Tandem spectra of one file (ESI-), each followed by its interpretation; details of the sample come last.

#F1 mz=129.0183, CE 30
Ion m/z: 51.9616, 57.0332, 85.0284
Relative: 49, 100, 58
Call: Ion formula probably C5H5O4-. Observed at 9.8 min.
Annotated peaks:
- 85.0284 C4H5O2-
- 57.0332 C3H5O-

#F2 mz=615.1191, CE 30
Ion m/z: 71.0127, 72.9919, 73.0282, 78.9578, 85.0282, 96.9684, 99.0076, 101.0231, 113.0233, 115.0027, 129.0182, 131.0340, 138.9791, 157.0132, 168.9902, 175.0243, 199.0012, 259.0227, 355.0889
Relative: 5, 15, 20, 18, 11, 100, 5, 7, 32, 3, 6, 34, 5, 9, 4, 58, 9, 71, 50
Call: Ranked ion formulas (unconfirmed): C18H32O21P- (100% of fragment height). By mass alone: 73.0282 C3H5O2-, 72.9919 C2HO3-. Observed at 9.7 min.

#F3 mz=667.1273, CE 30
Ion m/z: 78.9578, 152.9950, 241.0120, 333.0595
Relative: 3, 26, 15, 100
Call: Ion formula probably C18H37O22P2-. Observed at 9.8 min.
Annotated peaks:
- 152.9950 C3H6O5P-

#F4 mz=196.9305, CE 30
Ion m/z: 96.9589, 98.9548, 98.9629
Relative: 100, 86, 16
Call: Reads as inorganic or metal-containing ion. The spectrum may be mixed. Observed at 9.9 min.

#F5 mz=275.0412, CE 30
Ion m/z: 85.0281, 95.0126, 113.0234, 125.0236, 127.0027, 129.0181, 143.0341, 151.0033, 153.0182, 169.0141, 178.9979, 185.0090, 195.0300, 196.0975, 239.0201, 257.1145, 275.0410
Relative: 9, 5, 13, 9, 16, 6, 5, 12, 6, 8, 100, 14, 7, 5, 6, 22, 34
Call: Ranked ion formulas (unconfirmed): C10H11O9- (82% of fragment height); C11H7N4O5- (86% of fragment height). The first would be C10H12O9 as [M-H]-. Under C10H11O9-: fragment formulas: 195.0300 C9H7O5-, 185.0090 C7H5O6-, 169.0141 C7H5O5-, 153.0182 C7H5O4-, 143.0341 C6H7O4-, 129.0181 C5H5O4-, 127.0027 C5H3O4-, 125.0236 C6H5O3-, 113.0234 C5H5O3-, 95.0126 C5H3O2-, 85.0281 C4H5O2-. Observed at 9.7 min.

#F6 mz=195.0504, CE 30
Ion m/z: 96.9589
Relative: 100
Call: Ion formula C6H11O7-; adduct and structure open. This scan alone may not settle the call. Much of the strong signal is not assigned to this ion. The spectrum may be mixed. Observed at 10.0 min.

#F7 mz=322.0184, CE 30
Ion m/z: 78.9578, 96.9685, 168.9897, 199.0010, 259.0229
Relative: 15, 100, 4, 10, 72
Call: No annotation. Observed at 9.7 min.

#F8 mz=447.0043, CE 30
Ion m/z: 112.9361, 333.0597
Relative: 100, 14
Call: Reads as inorganic or metal-containing ion. Observed at 9.8 min.

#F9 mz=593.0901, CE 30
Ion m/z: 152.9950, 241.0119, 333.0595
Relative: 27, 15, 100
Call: Ranked ion formulas (unconfirmed): C22H26O17P- (100% of fragment height). The first would be C22H27O17P as [M-H]-. Observed at 9.7 min.

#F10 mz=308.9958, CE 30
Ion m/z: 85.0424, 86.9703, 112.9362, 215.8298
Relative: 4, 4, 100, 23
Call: Reads as inorganic or metal-containing ion. Observed at 9.8 min.

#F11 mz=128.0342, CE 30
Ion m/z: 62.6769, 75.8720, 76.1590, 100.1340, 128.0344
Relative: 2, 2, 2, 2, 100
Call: Ion formula C5H6NO3-; adduct and structure open. This scan alone may not settle the call. Observed at 9.9 min.

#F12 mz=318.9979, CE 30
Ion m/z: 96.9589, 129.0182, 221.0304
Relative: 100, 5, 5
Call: Likely formula C7H12O12S ([M-H]-, ion C7H11O12S-). Observed at 9.9 min.
Annotated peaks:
- 221.0304 C7H9O8-
- 129.0182 C5H5O4-
- 96.9589 HO4S-
Chance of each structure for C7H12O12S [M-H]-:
- O=C(O)C(O)C(O)C(O)C(OS(=O)(=O)O)C(O)C(=O)O (in silico) (9%)
- O=C(O)C(O)C(O)C(OS(=O)(=O)O)C(O)C(O)C(=O)O (in silico) (6%)
- other (85%)

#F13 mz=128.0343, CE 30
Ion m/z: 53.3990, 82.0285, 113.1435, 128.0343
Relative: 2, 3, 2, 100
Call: Ion formula probably C5H6NO3-. This scan alone may not settle the call. Observed at 9.8 min.

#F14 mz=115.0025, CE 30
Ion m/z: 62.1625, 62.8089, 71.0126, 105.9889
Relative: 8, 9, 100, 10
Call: Likely formula C4H4O4 ([M-H]-, ion C4H3O4-). This scan alone may not settle the call. Observed at 9.9 min.
Annotated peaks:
- 71.0126 C3H3O2-
Chance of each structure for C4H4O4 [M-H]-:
- Fumaric acid, O=C(O)C=CC(=O)O (30%)
- other (70%)

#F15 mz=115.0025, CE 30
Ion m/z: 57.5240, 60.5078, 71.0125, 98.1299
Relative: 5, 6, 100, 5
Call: Likely formula C4H4O4 ([M-H]-, ion C4H3O4-). This scan alone may not settle the call. Observed at 9.7 min.
Annotated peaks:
- 71.0125 C3H3O2-
Chance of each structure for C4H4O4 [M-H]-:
- Fumaric acid, O=C(O)C=CC(=O)O (28%)
- 3-hydroxy-4-oxobut-2-enoic acid, O=CC(O)=CC(=O)O (3%)
- other (69%)

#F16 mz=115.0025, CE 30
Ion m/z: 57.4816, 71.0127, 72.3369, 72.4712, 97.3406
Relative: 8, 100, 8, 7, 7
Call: Likely formula C4H4O4 ([M-H]-, ion C4H3O4-). This scan alone may not settle the call. Observed at 10.0 min.
Annotated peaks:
- 71.0127 C3H3O2-
Chance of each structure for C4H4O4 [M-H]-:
- Fumaric acid, O=C(O)C=CC(=O)O (30%)
- other (70%)

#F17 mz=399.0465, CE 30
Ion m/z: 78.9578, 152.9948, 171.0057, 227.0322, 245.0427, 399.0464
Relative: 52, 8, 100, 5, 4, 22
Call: [M-H]- of C9H22O13P2; best candidate, uncertain: bis(glycerophospho)glycerol, O=P(O)(OCC(O)CO)OCC(O)COP(=O)(O)OCC(O)CO. Observed at 9.7 min.
Annotated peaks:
- 399.0464 C9H21O13P2- precursor
- 245.0427 C6H14O8P-
- 227.0322 C6H12O7P-
- 171.0057 C3H8O6P-
- 152.9948 C3H6O5P-
- 78.9578 O3P-
Chance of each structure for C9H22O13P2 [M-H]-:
- bis(glycerophospho)glycerol, O=P(O)(OCC(O)CO)OCC(O)COP(=O)(O)OCC(O)CO (68%)
- O=P(O)(OCC(O)CO)OP(=O)(OCC(O)CO)OCC(O)CO (6%)
- other (26%)

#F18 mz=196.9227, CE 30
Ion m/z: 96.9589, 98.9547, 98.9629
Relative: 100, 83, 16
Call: Reads as inorganic or metal-containing ion. Observed at 9.9 min.

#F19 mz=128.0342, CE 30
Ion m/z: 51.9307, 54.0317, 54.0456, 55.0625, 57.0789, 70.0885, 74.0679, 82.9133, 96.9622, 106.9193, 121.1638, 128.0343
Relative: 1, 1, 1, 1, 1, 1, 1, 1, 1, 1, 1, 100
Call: Ion formula probably C5H6NO3-. This scan alone may not settle the call. Observed at 9.7 min.

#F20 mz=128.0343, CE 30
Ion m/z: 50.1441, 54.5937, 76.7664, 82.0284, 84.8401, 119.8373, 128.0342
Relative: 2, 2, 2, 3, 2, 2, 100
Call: Ion formula C5H6NO3-; adduct and structure open. This scan alone may not settle the call. Observed at 9.9 min.

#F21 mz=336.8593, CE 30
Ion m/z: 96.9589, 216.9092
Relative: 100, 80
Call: Reads as inorganic or metal-containing ion. Observed at 9.9 min.

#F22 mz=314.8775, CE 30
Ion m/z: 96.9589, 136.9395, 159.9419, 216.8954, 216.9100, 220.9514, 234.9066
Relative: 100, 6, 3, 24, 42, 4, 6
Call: Reads as inorganic or metal-containing ion. Observed at 9.9 min.

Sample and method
Sample origin: Arabidopsis thaliana
Acquired on: Thermo Q Exactive HF hybrid Orbitrap
This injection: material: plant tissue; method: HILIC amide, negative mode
Title: Arabidopsis Nit1 knockout metabolomics
Accession: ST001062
